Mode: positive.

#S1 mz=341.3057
above 60% of base peak: [341.305 [precursor]]
25-60%: [95.086 [C7H11+]	85.101 [C6H13+]	71.086 [C5H11+]	57.070 [C4H9+]]
5-25%: [123.117 [C9H15+]	109.101 [C8H13+]	97.101 [C7H13+]	83.086 [C6H11+]	81.070 [C6H9+]	69.070 [C5H9+]	67.055 [C5H7+]	57.034 [C3H5O+]]
below 5%: [240.741	89.060	75.110	62.025	57.936	55.055 [C4H7+]]
Annotation: Probably MG 18:0, C21H42O4, as [M+H-H2O]+. Retention 392 s.

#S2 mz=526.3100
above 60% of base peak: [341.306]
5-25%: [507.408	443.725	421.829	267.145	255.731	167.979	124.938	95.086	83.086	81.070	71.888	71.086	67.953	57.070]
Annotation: Small ions: 95.086 C7H11+, 83.086 C6H11+, 81.070 C6H9+, 71.086 C5H11+, 57.070 C4H9+. No formula scored well. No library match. Retention 393 s.

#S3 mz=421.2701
above 60% of base peak: [155.010 [C3H8O5P+]]
25-60%: [98.984 [H4O4P+]]
5-25%: [109.102 [C8H13+]	95.086 [C7H11+]	85.101 [C6H13+]	81.070 [C6H9+]	71.086 [C5H11+]	69.070 [C5H9+]	57.070 [C4H9+]]
below 5%: [384.805	161.075	123.118	97.101 [C7H13+]	94.863	83.086	67.054 [C5H7+]]
Annotation: Tentative composition C21H42O6P+. Likely class: Glycerophospholipids. Retention 400 s.
Candidates for C21H41O6P [M+H]+, with the chance of each: 0.41 CPA(18:0/0:0), CCCCCCCCCCCCCCCCCC(=O)OCC1COP(=O)(O)O1; 0.59 not listed

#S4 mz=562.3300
above 60% of base peak: [104.107 [C5H14NO+]]
5-25%: [503.254 [C23H45KO7P+ loss of C3H9N]	86.097 [C5H12N+]]
below 5%: [105.110]
Annotation: A weak lead: LPC 18:0, C26H54NO7P, [M+K]+. Retention 403 s.

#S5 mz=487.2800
above 60% of base peak: [487.279 [precursor]]
25-60%: [146.982 [C2H5NaO4P+]]
5-25%: [482.042	442.129	341.305 [C21H41O3+]	269.225]
below 5%: [390.694	315.689	127.015]
Annotation: Tentative composition C23H45NaO7P+. Likely class: Glycerophospholipids. Retention 403 s.

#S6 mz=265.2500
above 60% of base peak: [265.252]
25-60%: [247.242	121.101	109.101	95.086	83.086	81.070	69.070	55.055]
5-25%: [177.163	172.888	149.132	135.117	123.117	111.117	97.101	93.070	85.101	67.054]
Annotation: Small ions: 85.101 C6H13+, 55.055 C4H7+. No formula scored well. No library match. Retention 405 s.

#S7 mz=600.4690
above 60% of base peak: [89.060 [C4H9O2+]]
25-60%: [133.086 [C6H13O3+]]
5-25%: [415.254 [C18H39O10+]	177.112 [C8H17O4+]	87.044 [C4H7O2+]]
below 5%: [184.074	104.107]
Annotation: Likely Polidocanol, CCCCCCCCCCCCOCCOCCOCCOCCOCCOCCOCCOCCOCCO or a close isomer (C30H62O10, [M+NH4]+). Retention 406 s.
Candidates for C30H62O10 [M+NH4]+, with the chance of each: 0.86 Polidocanol, CCCCCCCCCCCCOCCOCCOCCOCCOCCOCCOCCOCCOCCO; 0.14 not listed

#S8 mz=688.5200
above 60% of base peak: [133.086 [C6H13O3+]	89.060 [C4H9O2+]]
5-25%: [666.176	644.488	177.112 [C8H17O4+]	87.044 [C4H7O2+]	84.081]
below 5%: [538.301	525.693	465.311	341.000	328.302 [C23H38N+]	274.760	86.097]
Annotation: C34H74NO12+; most likely C34H70O12 as [M+NH4]+. No structure assigned. Retention 406 s.
Candidates for C34H70O12 [M+NH4]+, with the chance of each: 0.36 CCCCCCCCCCCCOCCOCCOCCOCCOCCOCCOCCOCCOCCOCCOCCO; 0.04 CCCCCCCCCCC(C)OCCOCCOCCOCCOCCOCCOCCOCCOCCOCCOCCO (in silico); 0.60 not listed

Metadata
Organism: Mus musculus
Instrument: Q Exactive
Material: ileum
Method: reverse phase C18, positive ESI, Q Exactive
Extract: methanol-water (1:1)
Study: ABX 3D Mouse Plates 1-16
Tags: 3DMouse
